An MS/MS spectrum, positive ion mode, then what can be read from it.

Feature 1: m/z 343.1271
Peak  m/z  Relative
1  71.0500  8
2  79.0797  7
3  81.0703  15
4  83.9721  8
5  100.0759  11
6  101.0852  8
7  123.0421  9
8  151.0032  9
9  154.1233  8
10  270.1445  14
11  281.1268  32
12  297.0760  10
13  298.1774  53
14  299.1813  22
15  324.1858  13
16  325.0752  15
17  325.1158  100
Precursor loses H2O to 325.1158. Fragments with one fitting formula: 154.1233 C9H16NO+, 100.0759 C5H10NO+, 81.0703 C6H9+. No formula scored well. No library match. Observed at 3.3 min.

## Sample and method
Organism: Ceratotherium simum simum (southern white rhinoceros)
MS platform: Q Exactive
Sample metadata: health: healthy; latitude and longitude as deposited: 32.88 N, 117.23 W; method: C18 reverse phase, positive ESI, Q Exactive; material: feces; extract: methanol-water (1:1); sex: female; setting: zoo
Dataset: SD Zoo - Rhino fecal samples 2019
